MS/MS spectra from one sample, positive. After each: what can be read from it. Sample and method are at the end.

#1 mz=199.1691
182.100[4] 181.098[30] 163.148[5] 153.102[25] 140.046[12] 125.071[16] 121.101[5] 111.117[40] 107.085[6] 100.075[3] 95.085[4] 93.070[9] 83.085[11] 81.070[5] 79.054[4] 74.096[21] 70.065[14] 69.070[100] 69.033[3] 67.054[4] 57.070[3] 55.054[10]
Fragments with one fitting formula: 111.117 C8H15+, 83.085 C6H11+, 81.070 C6H9+, 69.070 C5H9+, 55.054 C4H7+. Formula: undetermined. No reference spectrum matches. Observed at 105 s.

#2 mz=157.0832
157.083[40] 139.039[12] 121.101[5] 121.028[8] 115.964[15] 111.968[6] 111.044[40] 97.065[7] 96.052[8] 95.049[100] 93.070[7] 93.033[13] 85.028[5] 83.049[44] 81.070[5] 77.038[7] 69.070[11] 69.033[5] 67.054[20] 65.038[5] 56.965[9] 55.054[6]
Tentative composition C6H14NaO3+. Observed at 94 s.

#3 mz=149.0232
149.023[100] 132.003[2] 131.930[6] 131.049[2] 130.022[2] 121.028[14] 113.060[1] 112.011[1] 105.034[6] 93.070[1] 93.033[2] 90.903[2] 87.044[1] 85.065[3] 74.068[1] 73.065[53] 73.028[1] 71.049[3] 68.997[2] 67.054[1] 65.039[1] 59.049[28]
The ion is C8H5O3+. This scan alone may not settle the call. Observed at 104 s.

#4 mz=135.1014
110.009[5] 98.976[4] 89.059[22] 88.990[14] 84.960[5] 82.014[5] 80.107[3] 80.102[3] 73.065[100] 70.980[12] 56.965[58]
Likely 2-(2-Ethoxyethoxy)ethanol, CCOCCOCCO (C6H14O3, [M+H]+). Likely class: Organooxygen compounds. Confidence 0.70. Observed at 73 s.
Peak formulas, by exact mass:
73.065 C4H9O+ (piece *CCOCC)
89.059 C4H9O2+ (loss of C2H6O)
Chance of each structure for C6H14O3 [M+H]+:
2-(2-Ethoxyethoxy)ethanol, CCOCCOCCO, p=0.70
something else, p=0.30

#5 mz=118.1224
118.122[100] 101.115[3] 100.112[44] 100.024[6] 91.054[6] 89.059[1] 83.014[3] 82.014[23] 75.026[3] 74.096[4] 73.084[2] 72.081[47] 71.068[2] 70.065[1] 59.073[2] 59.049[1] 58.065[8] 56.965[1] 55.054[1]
Likely N,N-Diethylethanolamine, CCN(CC)CCO (C6H15NO, [M+H]+). Likely class: Organonitrogen compounds. Confidence 0.87. Observed at 82 s.
Peak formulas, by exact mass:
58.065 C3H8N+ (loss of C3H8O)
72.081 C4H10N+ (loss of C2H6O)
74.096 C4H12N+ (loss of C2H4O)
100.112 C6H14N+ (loss of H2O)
118.122 precursor
Chance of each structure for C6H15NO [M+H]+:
N,N-Diethylethanolamine, CCN(CC)CCO, p=0.87
something else, p=0.13

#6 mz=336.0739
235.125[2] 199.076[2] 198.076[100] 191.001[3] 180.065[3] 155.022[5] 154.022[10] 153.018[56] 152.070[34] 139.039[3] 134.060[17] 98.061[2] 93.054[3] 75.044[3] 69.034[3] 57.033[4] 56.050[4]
Ranked ion formulas (unconfirmed): C15H15ClN3O4+ (91% of fragment height). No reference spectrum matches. Observed at 102 s.

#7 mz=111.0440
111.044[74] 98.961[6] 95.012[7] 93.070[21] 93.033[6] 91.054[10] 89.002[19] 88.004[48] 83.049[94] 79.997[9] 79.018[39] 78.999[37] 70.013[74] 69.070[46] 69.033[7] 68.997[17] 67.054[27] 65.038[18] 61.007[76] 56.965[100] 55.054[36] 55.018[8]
C6H7O2+; most likely C6H6O2 as [M+H]+. No structure assigned. Observed at 96 s.

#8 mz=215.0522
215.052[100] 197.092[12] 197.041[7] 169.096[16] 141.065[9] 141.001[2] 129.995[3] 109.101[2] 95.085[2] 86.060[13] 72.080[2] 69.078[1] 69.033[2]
The ion is C7H12NaO6+. Another ion of the same compound would help confirm this. Observed at 92 s.

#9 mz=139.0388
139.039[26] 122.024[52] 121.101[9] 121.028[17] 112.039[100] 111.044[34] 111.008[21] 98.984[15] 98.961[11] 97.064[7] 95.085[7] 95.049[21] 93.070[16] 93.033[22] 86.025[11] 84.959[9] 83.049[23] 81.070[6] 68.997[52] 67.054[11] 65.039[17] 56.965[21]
C7H7O3+; most likely C7H6O3 as [M+H]+. No structure assigned. Observed at 97 s.

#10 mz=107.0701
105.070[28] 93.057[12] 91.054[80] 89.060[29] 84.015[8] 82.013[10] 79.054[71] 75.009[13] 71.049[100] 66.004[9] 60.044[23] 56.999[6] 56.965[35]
Likely Diethylene glycol, OCCOCCO (C4H10O3, [M+H]+). Some main peaks are unassigned, so the spectrum may be mixed. Observed at 86 s.

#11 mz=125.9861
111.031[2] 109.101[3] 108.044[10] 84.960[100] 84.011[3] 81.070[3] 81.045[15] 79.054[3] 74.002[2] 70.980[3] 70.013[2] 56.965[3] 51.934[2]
Likely inorganic or metal-containing ion. This scan alone may not settle the call. Confidence 0.78. Observed at 79 s.

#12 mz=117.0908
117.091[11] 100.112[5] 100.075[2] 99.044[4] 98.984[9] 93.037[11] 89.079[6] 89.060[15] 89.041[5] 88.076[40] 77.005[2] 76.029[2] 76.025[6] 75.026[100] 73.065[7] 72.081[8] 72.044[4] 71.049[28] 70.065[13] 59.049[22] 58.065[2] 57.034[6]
Losses from the precursor: C2H4 to 89.060, C2H6O to 71.049. Fragments with one fitting formula: 89.060 C4H9O2+, 88.076 C4H10NO+, 73.065 C4H9O+, 72.081 C4H10N+, 71.049 C4H7O+, 70.065 C4H8N+, 59.049 C3H7O+, 57.034 C3H5O+. Often a marker: 89.060 (polyethylene glycol unit); isomers are possible. Formula: undetermined. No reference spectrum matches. Observed at 106 s.

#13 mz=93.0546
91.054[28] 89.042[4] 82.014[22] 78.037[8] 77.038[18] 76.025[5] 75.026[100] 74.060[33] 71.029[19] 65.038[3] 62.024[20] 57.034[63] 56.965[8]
The ion is C3H9O3+. Some main peaks are unassigned, so the spectrum may be mixed. Observed at 100 s.

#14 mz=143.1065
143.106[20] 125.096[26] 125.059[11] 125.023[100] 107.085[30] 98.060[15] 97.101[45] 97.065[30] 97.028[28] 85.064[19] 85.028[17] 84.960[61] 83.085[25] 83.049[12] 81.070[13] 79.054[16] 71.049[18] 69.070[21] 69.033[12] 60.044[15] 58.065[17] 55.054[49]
C8H15O2+; most likely C8H14O2 as [M+H]+. No structure assigned. Confidence 0.85. Observed at 103 s.
Peak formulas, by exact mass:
55.054 C4H7+ (loss of C4H8O2)
69.033 C4H5O+ (loss of C4H10O)
69.070 C5H9+ (loss of C3H6O2)
71.049 C4H7O+ (loss of C4H8O)
79.054 C6H7+ (loss of C2H8O2)
81.070 C6H9+ (loss of C2H6O2)
83.049 C5H7O+ (loss of C3H8O)
83.085 C6H11+ (loss of C2H4O2)
85.028 C4H5O2+ (loss of C4H10)
85.064 C5H9O+ (loss of C3H6O)
97.065 C6H9O+ (loss of C2H6O)
97.101 C7H13+ (loss of CH2O2)
107.085 C8H11+ (loss of 2 H2O)
125.096 C8H13O+ (loss of H2O)
143.106 precursor

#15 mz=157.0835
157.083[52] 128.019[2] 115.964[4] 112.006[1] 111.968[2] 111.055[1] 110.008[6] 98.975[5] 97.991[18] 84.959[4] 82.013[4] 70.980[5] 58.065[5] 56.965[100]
The ion is C6H14NaO3+. Another ion of the same compound would help confirm this. Some main peaks are unassigned, so the spectrum may be mixed. Observed at 73 s.

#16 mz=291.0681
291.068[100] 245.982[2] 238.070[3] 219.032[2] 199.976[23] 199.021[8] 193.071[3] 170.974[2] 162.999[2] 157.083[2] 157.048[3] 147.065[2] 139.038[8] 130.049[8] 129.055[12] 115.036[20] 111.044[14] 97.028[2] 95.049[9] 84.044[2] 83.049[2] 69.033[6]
Tentative composition C9H16NaO9+. Another ion of the same compound would help confirm this. Confidence 0.58. Observed at 93 s.
Peak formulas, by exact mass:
69.033 C4H5O+
83.049 C5H7O+
95.049 C6H7O+
97.028 C5H5O2+
111.044 C6H7O2+
115.036 C3H8NaO3+
129.055 C6H9O3+
139.038 C7H7O3+
147.065 C6H11O4+
157.083 C6H14NaO3+
193.071 C7H13O6+ (loss of C2H3NaO3)
199.021 C6H8NaO6+ (loss of C3H8O3)
291.068 precursor

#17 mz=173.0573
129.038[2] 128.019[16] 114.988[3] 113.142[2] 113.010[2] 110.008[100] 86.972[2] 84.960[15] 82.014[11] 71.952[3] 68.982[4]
The ion is C6H14KO3+. Another ion of the same compound would help confirm this. Some main peaks are unassigned, so the spectrum may be mixed. Observed at 71 s.

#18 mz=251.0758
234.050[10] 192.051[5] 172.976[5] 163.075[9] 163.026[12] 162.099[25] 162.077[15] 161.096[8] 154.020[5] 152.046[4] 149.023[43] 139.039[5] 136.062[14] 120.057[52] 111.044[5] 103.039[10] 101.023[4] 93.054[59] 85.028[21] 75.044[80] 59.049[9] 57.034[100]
C9H15O8+; most likely C9H14O8 as [M+H]+. No structure assigned. Confidence 0.74. Observed at 95 s.
Peak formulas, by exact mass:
57.034 C3H5O+
59.049 C3H7O+
75.044 C3H7O2+
85.028 C4H5O2+
93.054 C3H9O3+
101.023 C4H5O3+
103.039 C4H7O3+
111.044 C6H7O2+
120.057 C8H8O+•
139.039 C7H7O3+
149.023 C8H5O3+
Chance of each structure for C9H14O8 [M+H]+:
O=C1OC(C(O)CO)C(OCC(O)CO)=C1O, p=0.17
O=C1OC(C(O)CO)C(O)=C1OCC(O)CO, p=0.17
CC(O)COOC1=C(O)C(=O)OC1C(O)CO, p=0.03
something else, p=0.63

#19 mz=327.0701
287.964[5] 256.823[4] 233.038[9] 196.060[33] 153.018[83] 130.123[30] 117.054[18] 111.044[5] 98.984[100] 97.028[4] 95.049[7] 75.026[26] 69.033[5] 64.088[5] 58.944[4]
The ion is C14H15O9+. Observed at 101 s.

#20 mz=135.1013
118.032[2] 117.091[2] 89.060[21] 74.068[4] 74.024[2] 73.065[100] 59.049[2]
Likely 2-(2-Ethoxyethoxy)ethanol, CCOCCOCCO (C6H14O3, [M+H]+). Likely class: Organooxygen compounds. Confidence 0.80. Observed at 83 s.
Peak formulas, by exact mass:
73.065 C4H9O+ (piece *CCOCC)
89.060 C4H9O2+ (loss of C2H6O)
Chance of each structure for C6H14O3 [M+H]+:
2-(2-Ethoxyethoxy)ethanol, CCOCCOCCO, p=0.80
something else, p=0.20

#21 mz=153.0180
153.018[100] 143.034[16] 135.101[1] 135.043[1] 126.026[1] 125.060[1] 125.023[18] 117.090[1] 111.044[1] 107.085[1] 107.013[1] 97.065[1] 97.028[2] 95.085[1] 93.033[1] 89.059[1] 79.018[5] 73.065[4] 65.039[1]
Likely Gallic acid, O=C(O)c1cc(O)c(O)c(O)c1 (C7H6O5, [M+H-H2O]+). Confidence 0.73. Observed at 105 s.
Peak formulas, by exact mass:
79.018 C5H3O+ (loss of C2H2O3)
97.028 C5H5O2+ (loss of C2O2)
125.023 C6H5O3+ (loss of CO)
153.018 precursor
Chance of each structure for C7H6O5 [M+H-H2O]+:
Gallic acid, O=C(O)c1cc(O)c(O)c(O)c1, p=0.73
something else, p=0.27

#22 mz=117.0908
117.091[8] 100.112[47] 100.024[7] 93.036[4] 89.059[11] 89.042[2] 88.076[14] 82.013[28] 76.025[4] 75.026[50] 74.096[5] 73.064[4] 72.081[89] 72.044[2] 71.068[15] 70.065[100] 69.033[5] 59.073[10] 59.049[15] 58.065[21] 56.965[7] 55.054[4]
Losses from the precursor: C2H4 to 89.059. Fragments with one fitting formula: 89.059 C4H9O2+, 88.076 C4H10NO+, 72.081 C4H10N+, 70.065 C4H8N+, 59.049 C3H7O+, 58.065 C3H8N+. Often a marker: 70.065 (proline immonium); isomers are possible. Formula: undetermined. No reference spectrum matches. Observed at 85 s.

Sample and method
The study covers: Aspergillaceae sp., Meruliaceae sp.
Instrument: Q Exactive Plus
Material: unwetted wood shavings
Extract: 50/50 methanol/water
Data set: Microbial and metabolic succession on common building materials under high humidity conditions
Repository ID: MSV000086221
